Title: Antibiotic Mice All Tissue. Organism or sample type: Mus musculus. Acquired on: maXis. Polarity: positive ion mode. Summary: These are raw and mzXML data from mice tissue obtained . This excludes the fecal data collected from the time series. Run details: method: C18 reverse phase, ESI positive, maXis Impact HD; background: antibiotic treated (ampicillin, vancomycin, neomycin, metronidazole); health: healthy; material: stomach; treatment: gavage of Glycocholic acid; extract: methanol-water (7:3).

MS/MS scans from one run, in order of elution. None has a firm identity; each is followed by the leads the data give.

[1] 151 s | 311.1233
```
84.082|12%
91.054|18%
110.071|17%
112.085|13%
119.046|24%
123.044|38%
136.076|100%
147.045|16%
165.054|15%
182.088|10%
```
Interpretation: Tentatively Glutamyltyrosine, NC(CCC(=O)NC(Cc1ccc(O)cc1)C(=O)O)C(=O)O or a related isomer (C14H18N2O6, [M+H]+). Class: Carboxylic acids and derivatives.
Peak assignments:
  165.054 = C9H9O3+ loss of C5H10N2O3
  136.076 = C8H10NO+ loss of C6H9NO5
  123.044 = C7H7O2+ loss of C7H12N2O4
  91.054 = C7H7+
Candidates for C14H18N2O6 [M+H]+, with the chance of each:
  24% Glutamyltyrosine, NC(CCC(=O)NC(Cc1ccc(O)cc1)C(=O)O)C(=O)O
  12% tyrosylglutamic acid, NC(Cc1ccc(O)cc1)C(=O)NC(CCC(=O)O)C(=O)O
  7% alpha-Glutamyl-Tyrosine, NC(CCC(=O)O)C(=O)NC(Cc1ccc(O)cc1)C(=O)O
  57% not listed

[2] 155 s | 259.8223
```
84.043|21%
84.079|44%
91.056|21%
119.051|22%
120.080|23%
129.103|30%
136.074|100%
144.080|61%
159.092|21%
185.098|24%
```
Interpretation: No confident match or formula.

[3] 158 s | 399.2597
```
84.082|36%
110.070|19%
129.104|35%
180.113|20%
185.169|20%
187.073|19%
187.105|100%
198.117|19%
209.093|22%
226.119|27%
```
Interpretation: No confident match or formula.

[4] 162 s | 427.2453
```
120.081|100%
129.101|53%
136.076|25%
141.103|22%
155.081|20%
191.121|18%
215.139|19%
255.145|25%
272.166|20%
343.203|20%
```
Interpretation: No confident match or formula.

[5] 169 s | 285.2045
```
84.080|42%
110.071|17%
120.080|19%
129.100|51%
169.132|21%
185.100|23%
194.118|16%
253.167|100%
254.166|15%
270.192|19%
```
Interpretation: By mass alone: 120.080 C8H10N+, 110.071 C5H8N3+. Often a marker: 120.080 (phenylalanine immonium), 110.071 (histidine immonium); isomers are possible.

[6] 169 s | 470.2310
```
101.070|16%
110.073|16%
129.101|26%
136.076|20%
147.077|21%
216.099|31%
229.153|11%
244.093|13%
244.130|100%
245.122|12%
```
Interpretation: No confident match or formula.

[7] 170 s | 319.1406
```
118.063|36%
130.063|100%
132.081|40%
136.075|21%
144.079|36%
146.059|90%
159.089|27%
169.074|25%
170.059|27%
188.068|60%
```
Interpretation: Composition C15H19N4O4+; not identified further.
Peak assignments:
  188.068 = C9H8N4O+•
  170.059 = C11H8NO+ loss of C4H11N3O3
  146.059 = C9H8NO+ loss of C6H11N3O3
  136.075 = C8H10NO+ loss of C7H9N3O3
  132.081 = C9H10N+ loss of C6H9N3O4

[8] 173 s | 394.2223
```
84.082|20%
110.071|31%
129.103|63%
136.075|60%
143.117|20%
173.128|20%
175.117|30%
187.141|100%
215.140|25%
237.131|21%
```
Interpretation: By mass alone: 110.071 C5H8N3+. Often a marker: 110.071 (histidine immonium); isomers are possible.

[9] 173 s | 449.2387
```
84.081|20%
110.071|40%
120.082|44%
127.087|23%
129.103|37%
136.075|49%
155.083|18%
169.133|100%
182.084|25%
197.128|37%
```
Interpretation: Best ion formula, uncertain: C22H33N4O6+.
Peak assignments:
  197.128 = C10H17N2O2+
  182.084 = C12H10N2+•
  169.133 = C9H17N2O+
  136.075 = C8H10NO+
  129.103 = C6H13N2O+
  127.087 = C6H11N2O+
  110.071 = C5H8N3+
  84.081 = C5H10N+

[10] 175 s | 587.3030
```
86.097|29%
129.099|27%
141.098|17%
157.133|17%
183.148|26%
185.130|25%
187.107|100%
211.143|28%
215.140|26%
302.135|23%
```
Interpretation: Unknown.

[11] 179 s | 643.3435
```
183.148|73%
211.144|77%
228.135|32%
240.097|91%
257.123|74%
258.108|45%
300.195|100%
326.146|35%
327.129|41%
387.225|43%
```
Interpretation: Unknown.

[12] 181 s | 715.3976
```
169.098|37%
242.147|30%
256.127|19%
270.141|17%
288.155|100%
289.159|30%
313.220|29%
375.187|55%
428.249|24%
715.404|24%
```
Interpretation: Best ion formula, uncertain: C31H55N8O11+.
Peak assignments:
  715.404 = precursor
  313.220 = C10H29N6O5+
  270.141 = C7H20N5O6+
  242.147 = C9H18N6O2+•
  169.098 = C8H13N2O2+
Candidates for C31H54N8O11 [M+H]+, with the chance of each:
  12% CC(C)CC(N)C(=O)NC(C)C(=O)NCC(=O)NC(C(=O)NC(CO)C(=O)N1CCCC1C(=O)NC(C)C(=O)NC(C(=O)O)C(C)O)C(C)C (in silico)
  88% not listed

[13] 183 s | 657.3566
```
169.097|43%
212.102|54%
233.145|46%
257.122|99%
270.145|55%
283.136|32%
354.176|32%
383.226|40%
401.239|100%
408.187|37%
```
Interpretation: Ion C28H49N8O10+, likely [M+H]+ of C28H48N8O10; structure open.
Peak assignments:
  257.122 = C9H21O8+
  212.102 = C9H14N3O3+
  169.097 = C8H13N2O2+

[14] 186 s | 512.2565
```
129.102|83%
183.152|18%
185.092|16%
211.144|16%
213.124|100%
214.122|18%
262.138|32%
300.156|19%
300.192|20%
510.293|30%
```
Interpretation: By mass alone: 129.102 C6H13N2O+.

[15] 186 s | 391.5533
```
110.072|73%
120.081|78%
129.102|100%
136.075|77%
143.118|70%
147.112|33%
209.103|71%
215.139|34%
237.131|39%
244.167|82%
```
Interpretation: By mass alone: 147.112 C6H15N2O2+, 143.118 C7H15N2O+, 136.075 C8H10NO+, 120.081 C8H10N+. Often a marker: 136.075 (tyrosine immonium), 120.081 (phenylalanine immonium); isomers are possible.
